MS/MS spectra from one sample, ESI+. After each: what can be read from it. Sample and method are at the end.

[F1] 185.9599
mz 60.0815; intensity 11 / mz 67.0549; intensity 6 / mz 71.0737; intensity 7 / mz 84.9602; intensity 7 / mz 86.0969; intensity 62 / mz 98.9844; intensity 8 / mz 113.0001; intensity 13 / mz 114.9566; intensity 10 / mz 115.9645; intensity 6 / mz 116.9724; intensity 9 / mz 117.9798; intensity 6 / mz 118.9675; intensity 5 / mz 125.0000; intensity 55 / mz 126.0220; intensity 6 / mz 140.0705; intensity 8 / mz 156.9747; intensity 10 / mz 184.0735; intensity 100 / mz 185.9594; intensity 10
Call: Reads as inorganic or metal-containing ion. A better scan would help confirm this. RT = 0.4 min

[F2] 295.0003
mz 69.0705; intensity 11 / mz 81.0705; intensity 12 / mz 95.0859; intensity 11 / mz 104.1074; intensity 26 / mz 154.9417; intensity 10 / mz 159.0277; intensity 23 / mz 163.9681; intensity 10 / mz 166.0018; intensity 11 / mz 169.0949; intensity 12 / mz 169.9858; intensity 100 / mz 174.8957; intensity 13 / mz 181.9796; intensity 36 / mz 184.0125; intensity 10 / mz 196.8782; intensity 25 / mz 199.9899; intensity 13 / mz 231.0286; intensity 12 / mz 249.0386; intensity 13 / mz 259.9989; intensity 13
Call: By mass alone: 81.0705 C6H9+, 69.0705 C5H9+. No confident formula. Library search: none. RT = 0.4 min

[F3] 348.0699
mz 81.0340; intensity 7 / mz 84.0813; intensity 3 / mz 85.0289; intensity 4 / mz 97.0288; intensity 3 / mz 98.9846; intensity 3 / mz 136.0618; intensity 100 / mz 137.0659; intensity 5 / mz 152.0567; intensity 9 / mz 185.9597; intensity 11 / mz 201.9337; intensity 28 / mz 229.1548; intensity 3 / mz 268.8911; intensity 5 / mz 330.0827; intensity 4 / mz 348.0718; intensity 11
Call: [M+H]+ of C10H14N5O7P; probably 3'-AMP, Nc1ncnc2c1ncn2C1OC(CO)C(OP(=O)(O)O)C1O or a near isomer. Likely class: Purine nucleotides. RT = 0.4 min.
Possible structures for C10H14N5O7P [M+H]+ (probability): 2'-Adenylic acid, Nc1ncnc2c1ncn2C1OC(CO)C(O)C1OP(=O)(O)O (0.30) | 3'-AMP, Nc1ncnc2c1ncn2C1OC(CO)C(OP(=O)(O)O)C1O (0.20) | adenosine 5'-monophosphate, Nc1ncnc2c1ncn2C1OC(COP(=O)(O)O)C(O)C1O (0.15) | Nc1ncnc2c1ncn2C1OC(CO)C2OP(O)(O)(O)OC21 (0.03) | Nc1ncnc2c1ncn2C1OC(CO)C(O)(P(=O)(O)O)C1O (0.03) | other (0.29)
Peak assignments: 81.0340 C5H5O+ | 85.0289 C4H5O2+ | 348.0718 precursor

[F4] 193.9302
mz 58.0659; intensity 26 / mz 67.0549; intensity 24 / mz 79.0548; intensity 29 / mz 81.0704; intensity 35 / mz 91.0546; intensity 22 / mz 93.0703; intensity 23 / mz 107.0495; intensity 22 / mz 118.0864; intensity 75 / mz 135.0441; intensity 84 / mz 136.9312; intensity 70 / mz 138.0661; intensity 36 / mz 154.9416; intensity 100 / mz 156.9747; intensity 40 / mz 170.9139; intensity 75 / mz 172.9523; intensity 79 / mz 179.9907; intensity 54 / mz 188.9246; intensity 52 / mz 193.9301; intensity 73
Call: Reads as iron adduct ion (FeC3H5NO3Cl+). A better scan would help confirm this. RT = 0.4 min

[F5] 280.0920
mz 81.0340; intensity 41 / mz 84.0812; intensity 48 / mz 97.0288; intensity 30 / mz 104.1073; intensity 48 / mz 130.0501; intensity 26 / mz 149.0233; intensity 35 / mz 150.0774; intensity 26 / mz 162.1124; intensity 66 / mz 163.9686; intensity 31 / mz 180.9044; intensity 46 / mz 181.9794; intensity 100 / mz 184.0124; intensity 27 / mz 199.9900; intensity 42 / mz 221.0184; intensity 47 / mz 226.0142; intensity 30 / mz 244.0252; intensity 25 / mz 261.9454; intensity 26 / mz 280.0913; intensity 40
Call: Ion formula C8H20NNaO6P+; adduct and structure open. A better scan would help confirm this. RT = 0.4 min

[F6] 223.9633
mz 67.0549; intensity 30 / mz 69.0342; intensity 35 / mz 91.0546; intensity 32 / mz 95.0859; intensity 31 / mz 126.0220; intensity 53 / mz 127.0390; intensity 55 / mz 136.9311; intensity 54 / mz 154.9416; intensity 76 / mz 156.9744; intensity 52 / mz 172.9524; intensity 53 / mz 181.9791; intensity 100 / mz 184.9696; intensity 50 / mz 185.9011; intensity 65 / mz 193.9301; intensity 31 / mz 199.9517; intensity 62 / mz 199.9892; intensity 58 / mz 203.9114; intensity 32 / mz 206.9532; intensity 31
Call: No confident formula. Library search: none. RT = 0.4 min

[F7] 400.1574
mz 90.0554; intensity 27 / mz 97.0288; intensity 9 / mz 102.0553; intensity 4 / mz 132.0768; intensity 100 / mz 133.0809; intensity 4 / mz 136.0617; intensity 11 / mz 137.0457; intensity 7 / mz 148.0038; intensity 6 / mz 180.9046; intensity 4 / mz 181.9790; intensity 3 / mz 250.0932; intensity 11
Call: By mass alone: 97.0288 C5H5O2+, 90.0554 C3H8NO2+. No confident formula. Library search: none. RT = 0.4 min

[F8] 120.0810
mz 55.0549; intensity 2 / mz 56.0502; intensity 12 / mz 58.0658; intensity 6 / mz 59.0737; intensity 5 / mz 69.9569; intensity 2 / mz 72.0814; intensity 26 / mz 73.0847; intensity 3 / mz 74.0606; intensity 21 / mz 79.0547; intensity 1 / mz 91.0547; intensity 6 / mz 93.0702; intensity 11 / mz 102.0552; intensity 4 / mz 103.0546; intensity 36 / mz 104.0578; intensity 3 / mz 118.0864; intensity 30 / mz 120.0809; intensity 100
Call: Ion formula C8H10N+; adduct and structure open. RT = 0.4 min

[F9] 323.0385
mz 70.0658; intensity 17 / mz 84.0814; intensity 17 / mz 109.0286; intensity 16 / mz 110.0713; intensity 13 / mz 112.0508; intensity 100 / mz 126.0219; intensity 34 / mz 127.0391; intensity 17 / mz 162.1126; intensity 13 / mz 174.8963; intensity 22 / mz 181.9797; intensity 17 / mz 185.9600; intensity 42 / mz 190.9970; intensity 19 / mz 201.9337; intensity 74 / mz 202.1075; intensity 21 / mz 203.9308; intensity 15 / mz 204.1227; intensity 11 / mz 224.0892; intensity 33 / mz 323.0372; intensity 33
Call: Neutral losses: C5H8O4 to 190.9970. By mass alone: 112.0508 C4H6N3O+, 110.0713 C5H8N3+, 109.0286 C6H5O2+, 84.0814 C5H10N+, 70.0658 C4H8N+. Commonly read as 84.0814 (lysine or pipecolate immonium), 70.0658 (proline immonium), though other structures fit. No confident formula. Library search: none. RT = 0.4 min

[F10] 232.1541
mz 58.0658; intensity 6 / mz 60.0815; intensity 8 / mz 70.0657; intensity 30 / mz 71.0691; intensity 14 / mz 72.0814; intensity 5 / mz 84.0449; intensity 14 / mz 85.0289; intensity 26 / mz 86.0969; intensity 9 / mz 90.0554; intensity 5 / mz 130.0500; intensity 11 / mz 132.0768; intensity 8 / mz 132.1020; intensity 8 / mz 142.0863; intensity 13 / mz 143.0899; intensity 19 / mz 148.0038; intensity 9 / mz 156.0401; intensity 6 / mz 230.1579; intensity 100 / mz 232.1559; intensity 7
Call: Ion formula C11H22NO4+; adduct and structure open. A better scan would help confirm this. RT = 0.4 min

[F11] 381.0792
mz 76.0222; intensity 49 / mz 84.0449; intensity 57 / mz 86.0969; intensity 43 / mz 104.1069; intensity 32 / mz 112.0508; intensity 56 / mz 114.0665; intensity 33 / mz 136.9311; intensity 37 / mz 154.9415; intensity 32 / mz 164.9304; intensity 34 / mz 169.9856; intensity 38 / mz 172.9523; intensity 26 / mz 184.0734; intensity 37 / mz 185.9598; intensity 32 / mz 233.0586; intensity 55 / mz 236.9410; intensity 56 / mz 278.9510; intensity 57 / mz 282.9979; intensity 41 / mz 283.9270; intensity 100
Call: Reads as inorganic or metal-containing ion. A better scan would help confirm this. RT = 0.4 min

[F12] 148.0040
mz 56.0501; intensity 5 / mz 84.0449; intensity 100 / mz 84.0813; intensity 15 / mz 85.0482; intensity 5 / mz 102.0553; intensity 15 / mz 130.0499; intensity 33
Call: Best ion formula, uncertain: C2H7NNaO3S+. This spectrum alone may not be enough to confirm it. Some main peaks are unassigned, so the spectrum may be mixed. RT = 0.4 min

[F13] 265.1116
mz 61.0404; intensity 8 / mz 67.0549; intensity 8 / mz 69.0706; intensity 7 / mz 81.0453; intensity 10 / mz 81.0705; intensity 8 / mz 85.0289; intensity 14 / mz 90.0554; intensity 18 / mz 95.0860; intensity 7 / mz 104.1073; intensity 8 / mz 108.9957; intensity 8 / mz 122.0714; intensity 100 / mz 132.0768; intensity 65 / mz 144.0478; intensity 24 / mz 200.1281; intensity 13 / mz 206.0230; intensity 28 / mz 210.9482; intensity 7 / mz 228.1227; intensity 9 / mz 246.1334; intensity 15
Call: Ion formula C12H17N4OS+; adduct and structure open. Some main peaks are unassigned, so the spectrum may be mixed. RT = 0.4 min

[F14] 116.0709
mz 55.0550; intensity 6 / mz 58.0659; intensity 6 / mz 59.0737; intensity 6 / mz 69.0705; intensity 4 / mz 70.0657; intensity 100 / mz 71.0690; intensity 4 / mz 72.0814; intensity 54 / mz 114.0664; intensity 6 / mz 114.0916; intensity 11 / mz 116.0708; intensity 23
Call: Tentatively Proline, O=C(O)C1CCCN1 (C5H9NO2, [M+H]+). Likely class: Carboxylic acids and derivatives. RT = 0.4 min.
Possible structures for C5H9NO2 [M+H]+ (probability): Proline, O=C(O)C1CCCN1 (0.67) | 2-imino-3-methylbutanoic acid, CC(C)C(=N)C(=O)O (0.04) | 2-(prop-1-enylamino)acetic acid, CC=CNCC(=O)O (0.03) | other (0.26)
Peak assignments: 55.0550 C4H7+ loss of CH3NO2 | 58.0659 C3H8N+ loss of C2H2O2 | 70.0657 C4H8N+ loss of CH2O2 | 72.0814 C4H10N+ loss of CO2

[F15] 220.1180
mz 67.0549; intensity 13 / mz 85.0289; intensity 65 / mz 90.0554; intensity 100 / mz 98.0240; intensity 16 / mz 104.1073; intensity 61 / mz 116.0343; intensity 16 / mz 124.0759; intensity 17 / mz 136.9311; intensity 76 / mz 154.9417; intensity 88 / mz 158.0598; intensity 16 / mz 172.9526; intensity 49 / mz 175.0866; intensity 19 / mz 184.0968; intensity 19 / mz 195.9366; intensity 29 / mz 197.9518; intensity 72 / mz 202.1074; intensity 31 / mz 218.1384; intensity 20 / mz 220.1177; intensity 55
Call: [M+H]+ of C9H17NO5, probably pantothenic acid, CC(C)(CO)C(O)C(=O)NCCC(=O)O. RT = 0.4 min

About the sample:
Organism or sample type: Mus musculus
MS platform: Q Exactive
This injection: method: C8 column, positive mode, Q Exactive; extract: methanol-water (1:1); material: heart slices; latitude and longitude as deposited: 35.19 N, 97.44 W
Title: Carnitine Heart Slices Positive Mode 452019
